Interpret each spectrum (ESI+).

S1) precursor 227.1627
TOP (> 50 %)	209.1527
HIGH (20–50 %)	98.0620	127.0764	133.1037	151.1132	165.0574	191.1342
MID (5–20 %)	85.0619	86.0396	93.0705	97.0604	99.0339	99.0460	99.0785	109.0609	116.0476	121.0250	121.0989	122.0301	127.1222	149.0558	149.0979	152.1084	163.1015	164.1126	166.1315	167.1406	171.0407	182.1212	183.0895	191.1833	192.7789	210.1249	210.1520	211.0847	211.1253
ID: Tentative composition C13H23O3+. tR 167 s.

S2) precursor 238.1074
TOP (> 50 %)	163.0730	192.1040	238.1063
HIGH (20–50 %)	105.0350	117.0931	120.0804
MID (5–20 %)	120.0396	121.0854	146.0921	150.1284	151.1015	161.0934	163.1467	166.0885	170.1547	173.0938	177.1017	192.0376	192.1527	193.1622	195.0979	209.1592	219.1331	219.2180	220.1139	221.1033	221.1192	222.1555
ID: [M+H]+ of C12H15NO4; a weak lead is N-lactoyl-phenylalanine, CC(O)C(=O)NC(Cc1ccccc1)C(=O)O or something close to it. tR 167 s.

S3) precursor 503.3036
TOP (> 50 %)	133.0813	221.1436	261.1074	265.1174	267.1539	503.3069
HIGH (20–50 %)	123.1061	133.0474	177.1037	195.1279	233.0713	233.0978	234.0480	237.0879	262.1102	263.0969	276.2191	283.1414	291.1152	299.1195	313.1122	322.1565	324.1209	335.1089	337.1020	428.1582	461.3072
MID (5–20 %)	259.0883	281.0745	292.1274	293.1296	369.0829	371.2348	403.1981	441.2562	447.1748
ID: Composition C22H47O12+; not identified further. A better scan would help confirm this. Some main peaks are unassigned, so the spectrum may be mixed. tR 167 s.

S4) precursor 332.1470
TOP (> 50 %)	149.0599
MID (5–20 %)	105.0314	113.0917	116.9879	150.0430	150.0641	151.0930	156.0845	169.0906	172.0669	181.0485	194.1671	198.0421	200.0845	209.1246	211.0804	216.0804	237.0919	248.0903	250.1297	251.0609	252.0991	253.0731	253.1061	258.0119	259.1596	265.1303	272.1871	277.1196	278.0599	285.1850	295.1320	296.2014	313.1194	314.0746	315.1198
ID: Composition C18H22NO5+; not identified further. A better scan would help confirm this. Estimated probability 0.96. tR 168 s.
Peak formulas, by exact mass: m/z 149.0599 C9H9O2+ | m/z 181.0485 C9H9O4+ | m/z 216.0804 C16H10N+ | m/z 237.0919 C16H13O2+ loss of C2H9NO3 | m/z 248.0903 C13H14NO4+ loss of C5H8O | m/z 253.1061 C13H17O5+ loss of C5H5N | m/z 315.1198 C18H19O5+ loss of NH3
Structure candidates for C18H18O5 [M+NH4]+, most likely first: Diethylene glycol dibenzoate, O=C(OCCOCCOC(=O)c1ccccc1)c1ccccc1 (30%) | none of these (70%)

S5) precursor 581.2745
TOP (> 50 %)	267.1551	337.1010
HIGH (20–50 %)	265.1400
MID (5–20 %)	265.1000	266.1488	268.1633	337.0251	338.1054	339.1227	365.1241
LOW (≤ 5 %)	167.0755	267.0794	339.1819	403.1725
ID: Ion C31H42NaO9+, likely [M+Na]+ of C31H42O9; structure open. A better scan would help confirm this. Estimated probability 0.72. tR 168 s.
Peak formulas, by exact mass: m/z 265.1400 C13H22NaO4+ | m/z 267.1551 C13H24NaO4+ | m/z 339.1819 C18H27O6+

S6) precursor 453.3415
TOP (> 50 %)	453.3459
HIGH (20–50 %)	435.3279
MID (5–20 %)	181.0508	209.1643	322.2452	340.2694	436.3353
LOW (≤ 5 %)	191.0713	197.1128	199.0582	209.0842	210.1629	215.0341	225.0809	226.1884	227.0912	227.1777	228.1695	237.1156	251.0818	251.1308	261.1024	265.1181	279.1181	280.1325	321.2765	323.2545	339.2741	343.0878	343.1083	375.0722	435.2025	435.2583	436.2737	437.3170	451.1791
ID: Tentative composition C24H45N4O4+. This spectrum alone may not be enough to confirm it. tR 168 s.

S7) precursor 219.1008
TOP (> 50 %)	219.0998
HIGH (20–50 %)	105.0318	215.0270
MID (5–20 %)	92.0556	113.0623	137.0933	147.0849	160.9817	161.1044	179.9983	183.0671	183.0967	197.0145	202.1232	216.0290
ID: Tentative composition C13H15O3+. A better scan would help confirm this. tR 169 s.

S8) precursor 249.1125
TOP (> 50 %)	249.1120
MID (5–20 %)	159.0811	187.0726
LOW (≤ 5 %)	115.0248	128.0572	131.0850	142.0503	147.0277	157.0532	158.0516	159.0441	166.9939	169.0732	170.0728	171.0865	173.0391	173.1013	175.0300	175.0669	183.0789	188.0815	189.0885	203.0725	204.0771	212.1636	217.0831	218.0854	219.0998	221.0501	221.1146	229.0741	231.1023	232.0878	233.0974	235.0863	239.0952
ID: Tentative composition C14H17O4+. A better scan would help confirm this. tR 170 s.

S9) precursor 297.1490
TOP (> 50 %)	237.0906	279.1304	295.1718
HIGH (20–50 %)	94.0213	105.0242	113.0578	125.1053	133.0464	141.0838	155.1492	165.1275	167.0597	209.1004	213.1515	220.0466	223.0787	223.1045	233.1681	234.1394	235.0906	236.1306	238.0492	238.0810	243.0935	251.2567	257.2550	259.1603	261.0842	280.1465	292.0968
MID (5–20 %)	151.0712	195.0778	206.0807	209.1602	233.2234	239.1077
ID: Tentative composition C19H21O3+. A better scan would help confirm this. Some main peaks are unassigned, so the spectrum may be mixed. tR 170 s.

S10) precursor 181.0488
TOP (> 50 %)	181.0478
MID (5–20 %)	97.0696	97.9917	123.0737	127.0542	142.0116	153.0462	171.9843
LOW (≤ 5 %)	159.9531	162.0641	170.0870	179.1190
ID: Tentative composition C9H9O4+. A better scan would help confirm this. tR 173 s.

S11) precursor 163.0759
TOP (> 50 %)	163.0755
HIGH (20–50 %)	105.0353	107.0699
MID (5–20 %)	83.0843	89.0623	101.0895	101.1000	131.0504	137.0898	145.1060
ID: Tentative composition C10H11O2+. tR 173 s.

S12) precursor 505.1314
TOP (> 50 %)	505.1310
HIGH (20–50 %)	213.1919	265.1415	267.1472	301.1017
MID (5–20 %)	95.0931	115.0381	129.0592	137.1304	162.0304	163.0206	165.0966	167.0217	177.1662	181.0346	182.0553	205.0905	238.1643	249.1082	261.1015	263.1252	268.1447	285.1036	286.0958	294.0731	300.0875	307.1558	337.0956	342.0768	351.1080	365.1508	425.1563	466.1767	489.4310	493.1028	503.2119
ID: Composition C22H26NaO12+; not identified further. This ion alone may not settle the call. tR 173 s.

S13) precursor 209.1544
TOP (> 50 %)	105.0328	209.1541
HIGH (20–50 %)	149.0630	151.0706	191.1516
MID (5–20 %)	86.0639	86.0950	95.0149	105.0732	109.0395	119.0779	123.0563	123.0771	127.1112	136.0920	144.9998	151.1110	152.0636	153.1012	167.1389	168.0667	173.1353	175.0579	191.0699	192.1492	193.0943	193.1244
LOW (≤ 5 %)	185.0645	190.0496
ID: Precursor loses 2 H2O to 173.1353. tR 175 s.

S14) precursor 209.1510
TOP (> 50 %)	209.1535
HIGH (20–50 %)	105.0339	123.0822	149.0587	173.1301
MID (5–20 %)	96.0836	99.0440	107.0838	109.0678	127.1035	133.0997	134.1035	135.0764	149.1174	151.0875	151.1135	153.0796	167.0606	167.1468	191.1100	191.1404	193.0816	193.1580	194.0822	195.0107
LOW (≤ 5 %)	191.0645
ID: Tentative composition C13H21O2+. A better scan would help confirm this. tR 178 s.

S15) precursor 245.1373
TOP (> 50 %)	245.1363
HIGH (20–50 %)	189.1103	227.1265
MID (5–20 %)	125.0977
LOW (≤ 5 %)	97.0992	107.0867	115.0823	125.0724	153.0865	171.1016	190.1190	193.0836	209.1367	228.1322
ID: Composition C12H21O5+; not identified further. Estimated probability 0.96. tR 179 s.
Peak formulas, by exact mass: m/z 107.0867 C8H11+ | m/z 125.0977 C8H13O+ | m/z 171.1016 C9H15O3+ loss of C3H6O2 | m/z 189.1103 C9H17O4+ loss of C3H4O | m/z 227.1265 C12H19O4+ loss of H2O | m/z 245.1363 C12H21O5+ (precursor)

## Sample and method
Species: Homo sapiens
MS platform: maXis
Sample: extract: 80% methanol; method: reverse phase C18, positive ESI, maXis II; treatment: decomposition of donor body outdoors; material: skin swab; clinical group: deceased
Title: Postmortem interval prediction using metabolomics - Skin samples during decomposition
